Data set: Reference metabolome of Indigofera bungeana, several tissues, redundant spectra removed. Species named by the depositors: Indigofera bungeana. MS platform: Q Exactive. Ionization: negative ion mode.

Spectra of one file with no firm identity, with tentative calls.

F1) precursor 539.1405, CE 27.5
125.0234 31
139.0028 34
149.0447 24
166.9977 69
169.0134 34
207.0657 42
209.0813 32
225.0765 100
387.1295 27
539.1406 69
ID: Ion C24H27O14-, likely [M-H]- of C24H28O14; structure open.
Peak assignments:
- 149.0447 C5H9O5-
- 169.0134 C7H5O5-
- 207.0657 C11H11O4-
- 209.0813 C11H13O4-
- 225.0765 C11H13O5-
- 387.1295 C17H23O10-
- 539.1406 precursor

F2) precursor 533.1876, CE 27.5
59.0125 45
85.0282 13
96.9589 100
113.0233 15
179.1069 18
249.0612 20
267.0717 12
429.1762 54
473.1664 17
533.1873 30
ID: The ion is C23H33O14-.

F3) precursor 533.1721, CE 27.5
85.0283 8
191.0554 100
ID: Tentative composition C19H33O17-.
Peak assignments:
- 191.0554 C7H11O6-

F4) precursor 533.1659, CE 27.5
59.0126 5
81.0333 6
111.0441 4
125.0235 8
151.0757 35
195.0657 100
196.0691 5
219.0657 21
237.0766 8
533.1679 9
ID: Ion C26H29O12-, likely [M-H]- of C26H30O12; structure open.
Peak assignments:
- 125.0235 C6H5O3-
- 151.0757 C9H11O2-
- 195.0657 C10H11O4-
- 219.0657 C12H11O4-
- 237.0766 C12H13O5-
- 533.1679 precursor

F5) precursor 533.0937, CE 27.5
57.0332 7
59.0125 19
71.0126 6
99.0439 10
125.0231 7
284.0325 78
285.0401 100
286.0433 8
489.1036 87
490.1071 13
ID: [M-H]- of C24H22O14; a weak lead is UNII-Y21Y84KXUM, O=C(O)CC(=O)OCC1OC(Oc2c(-c3ccc(O)cc3)oc3cc(O)cc(O)c3c2=O)C(O)C(O)C1O or something close to it. Class: Flavonoids.
Chance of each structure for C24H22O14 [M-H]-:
- 0.35 UNII-Y21Y84KXUM, O=C(O)CC(=O)OCC1OC(Oc2c(-c3ccc(O)cc3)oc3cc(O)cc(O)c3c2=O)C(O)C(O)C1O
- 0.08 O=C(O)CC(=O)OC1C(CO)OC(Oc2c(-c3ccc(O)cc3)oc3cc(O)cc(O)c3c2=O)C(O)C1O
- 0.07 O=C(O)CC(=O)OC1C(O)C(CO)OC(Oc2c(-c3ccc(O)cc3)oc3cc(O)cc(O)c3c2=O)C1O
- 0.50 none of these
Peak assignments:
- 284.0325 C15H8O6-•
- 285.0401 C15H9O6-
- 489.1036 C23H21O12- (loss of CO2)

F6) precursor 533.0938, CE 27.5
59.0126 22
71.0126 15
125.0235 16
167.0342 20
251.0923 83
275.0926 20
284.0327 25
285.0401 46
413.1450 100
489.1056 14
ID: The ion is C24H21O14-.
Peak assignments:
- 125.0235 C6H5O3-
- 167.0342 C8H7O4-
- 251.0923 C13H15O5-
- 275.0926 C15H15O5-
- 284.0327 C15H8O6-•
- 285.0401 C15H9O6-
- 489.1056 C23H21O12- (loss of CO2)

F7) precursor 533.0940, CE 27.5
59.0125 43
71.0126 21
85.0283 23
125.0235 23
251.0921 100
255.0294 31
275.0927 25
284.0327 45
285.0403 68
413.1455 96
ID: [M-H]- of C24H22O14; a weak lead is UNII-Y21Y84KXUM, O=C(O)CC(=O)OCC1OC(Oc2c(-c3ccc(O)cc3)oc3cc(O)cc(O)c3c2=O)C(O)C(O)C1O or something close to it.

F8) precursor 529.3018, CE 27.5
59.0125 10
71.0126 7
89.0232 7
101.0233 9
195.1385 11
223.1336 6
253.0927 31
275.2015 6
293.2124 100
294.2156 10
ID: Tentatively the lipid MGMG 18:3;O (C27H46O10, [M-H]-).
Peak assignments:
- 195.1385 C12H19O2-
- 223.1336 C13H19O3-
- 253.0927 C9H17O8-
- 275.2015 C18H27O2-
- 293.2124 C18H29O3-

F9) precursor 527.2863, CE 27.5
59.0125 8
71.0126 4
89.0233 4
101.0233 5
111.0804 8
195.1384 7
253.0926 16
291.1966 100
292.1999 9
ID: Ion C27H43O10-, likely [M-H]- of C27H44O10; structure open. Class: Fatty Acyls.
Peak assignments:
- 195.1384 C12H19O2-
- 253.0926 C9H17O8-
- 291.1966 C18H27O3-

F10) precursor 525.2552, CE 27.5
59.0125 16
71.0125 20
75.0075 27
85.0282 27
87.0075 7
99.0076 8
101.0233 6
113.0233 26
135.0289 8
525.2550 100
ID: Ion C23H41O13-, likely [M-H]- of C23H42O13; structure open.

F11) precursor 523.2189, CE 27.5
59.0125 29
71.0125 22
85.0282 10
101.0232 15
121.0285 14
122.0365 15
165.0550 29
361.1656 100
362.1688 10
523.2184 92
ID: Mass differences fit C6H10O5 to 361.1656. Low-mass fragments fit 122.0365 C5H4N3O-.

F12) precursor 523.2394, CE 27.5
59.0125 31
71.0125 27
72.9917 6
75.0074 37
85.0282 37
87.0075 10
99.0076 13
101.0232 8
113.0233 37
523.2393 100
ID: Ion C23H39O13-, likely [M-H]- of C23H40O13; structure open.

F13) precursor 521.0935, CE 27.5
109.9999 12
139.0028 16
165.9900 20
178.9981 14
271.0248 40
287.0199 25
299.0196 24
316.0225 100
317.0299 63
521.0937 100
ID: [M-H]- of C23H22O14; a weak lead is Myricetin 3-(6-acetylgalactoside), CC(=O)OCC1OC(Oc2c(-c3cc(O)c(O)c(O)c3)oc3cc(O)cc(O)c3c2=O)C(O)C(O)C1O or something close to it. Class: Flavonoids.
Peak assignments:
- 316.0225 C15H8O8-•
- 317.0299 C15H9O8-
- 521.0937 precursor

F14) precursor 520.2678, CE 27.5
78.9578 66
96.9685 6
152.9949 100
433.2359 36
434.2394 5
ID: Tentative composition C24H43NO9P-. The call may need more than this one scan.
Peak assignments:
- 152.9949 C3H6O5P-
- 433.2359 C21H38O7P- (loss of C3H5NO2)

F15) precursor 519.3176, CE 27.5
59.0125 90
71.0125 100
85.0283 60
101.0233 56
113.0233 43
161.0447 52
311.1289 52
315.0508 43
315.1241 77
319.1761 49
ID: Tentative composition C26H47O10-.

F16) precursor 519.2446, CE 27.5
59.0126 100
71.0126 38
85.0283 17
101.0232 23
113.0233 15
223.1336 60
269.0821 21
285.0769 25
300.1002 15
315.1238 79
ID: Tentative composition C24H39O12-. The call may need more than this one scan.

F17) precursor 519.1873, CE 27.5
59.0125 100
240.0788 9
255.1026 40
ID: Ion C26H31O11-, likely [M-H]- of C26H32O11; structure open.

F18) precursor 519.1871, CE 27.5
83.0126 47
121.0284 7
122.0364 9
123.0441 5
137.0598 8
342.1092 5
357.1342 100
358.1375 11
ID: Mass differences fit C6H10O5 to 357.1342. Low-mass fragments fit 122.0364 C5H4N3O-.

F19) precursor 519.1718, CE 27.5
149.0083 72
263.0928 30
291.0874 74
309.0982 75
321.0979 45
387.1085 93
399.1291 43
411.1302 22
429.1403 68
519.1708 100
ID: [M-H]- of C22H32O14; a weak lead is CCCC(=O)c1c(O)c(C2OC(CO)C(O)C(O)C2O)c(O)c(C2OC(CO)C(O)C(O)C2O)c1O or something close to it. Class: Organooxygen compounds.
Chance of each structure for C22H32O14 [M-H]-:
- 0.39 CCCC(=O)c1c(O)c(C2OC(CO)C(O)C(O)C2O)c(O)c(C2OC(CO)C(O)C(O)C2O)c1O
- 0.61 none of these
Peak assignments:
- 149.0083 C4H5O6-
- 263.0928 C14H15O5-
- 291.0874 C15H15O6-
- 309.0982 C15H17O7-
- 321.0979 C16H17O7-
- 387.1085 C20H19O8-
- 399.1291 C18H23O10-
- 411.1302 C19H23O10-
- 429.1403 C19H25O11- (loss of C3H6O3)
- 519.1708 precursor

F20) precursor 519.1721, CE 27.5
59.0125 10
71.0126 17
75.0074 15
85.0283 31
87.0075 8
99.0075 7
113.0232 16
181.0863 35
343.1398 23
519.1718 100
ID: Ranked ion formulas (unconfirmed): C23H27N4O10- (score 0.12, explains 97%). Mass differences fit C6H8O6 to 343.1398.

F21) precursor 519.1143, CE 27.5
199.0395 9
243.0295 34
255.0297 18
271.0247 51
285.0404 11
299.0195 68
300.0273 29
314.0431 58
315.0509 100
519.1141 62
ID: [M-H]- of C24H24O13; a weak lead is isorhamnetin 3-(6''-acetylgalactoside), COc1cc(-c2oc3cc(O)cc(O)c3c(=O)c2OC2OC(COC(C)=O)C(O)C(O)C2O)ccc1O or something close to it. Class: Flavonoids.
Chance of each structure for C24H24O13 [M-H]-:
- 0.20 isorhamnetin 3-(6''-acetylgalactoside), COc1cc(-c2oc3cc(O)cc(O)c3c(=O)c2OC2OC(COC(C)=O)C(O)C(O)C2O)ccc1O
- 0.80 none of these
Peak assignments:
- 199.0395 C12H7O3-
- 243.0295 C13H7O5-
- 285.0404 C15H9O6-
- 300.0273 C15H8O7-•
- 314.0431 C16H10O7-•
- 315.0509 C16H11O7-
- 519.1141 precursor

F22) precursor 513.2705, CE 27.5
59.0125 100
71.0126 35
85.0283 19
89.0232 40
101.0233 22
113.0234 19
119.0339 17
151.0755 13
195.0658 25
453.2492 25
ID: Tentative composition C26H41O10-. The call may need more than this one scan.

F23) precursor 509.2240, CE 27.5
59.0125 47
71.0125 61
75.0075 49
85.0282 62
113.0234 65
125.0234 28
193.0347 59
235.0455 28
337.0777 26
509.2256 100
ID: Ion C22H37O13-, likely [M-H]- of C22H38O13; structure open.

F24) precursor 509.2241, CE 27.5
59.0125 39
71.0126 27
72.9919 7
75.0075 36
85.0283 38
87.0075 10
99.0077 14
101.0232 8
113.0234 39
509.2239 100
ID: Ion C22H37O13-, likely [M-H]- of C22H38O13; structure open.

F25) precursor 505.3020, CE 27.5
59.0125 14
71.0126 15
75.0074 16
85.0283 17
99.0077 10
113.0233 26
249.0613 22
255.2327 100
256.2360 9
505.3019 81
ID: Tentative composition C25H45O10-. The call may need more than this one scan.
Peak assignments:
- 249.0613 C9H13O8-
- 255.2327 C16H31O2-
- 505.3019 precursor

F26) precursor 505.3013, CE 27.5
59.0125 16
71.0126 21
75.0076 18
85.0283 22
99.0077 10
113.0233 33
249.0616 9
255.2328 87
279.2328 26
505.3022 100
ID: Tentative composition C25H45O10-. The call may need more than this one scan.

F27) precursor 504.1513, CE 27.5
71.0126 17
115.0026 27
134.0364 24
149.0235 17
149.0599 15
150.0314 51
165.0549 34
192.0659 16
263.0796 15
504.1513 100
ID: Low-mass fragments fit 150.0314 C6H4N3O2-.

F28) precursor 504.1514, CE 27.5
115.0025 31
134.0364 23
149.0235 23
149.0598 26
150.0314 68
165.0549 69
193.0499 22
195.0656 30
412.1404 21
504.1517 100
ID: Low-mass fragments fit 150.0314 C6H4N3O2-.

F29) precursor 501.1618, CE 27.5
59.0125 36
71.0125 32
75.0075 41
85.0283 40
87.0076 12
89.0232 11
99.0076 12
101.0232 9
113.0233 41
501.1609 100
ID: Ranked ion formulas (unconfirmed): C23H25N4O9- (score 0.10, explains 92%).

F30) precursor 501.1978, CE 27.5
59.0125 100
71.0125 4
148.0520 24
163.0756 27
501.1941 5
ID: Tentative composition C23H33O12-.
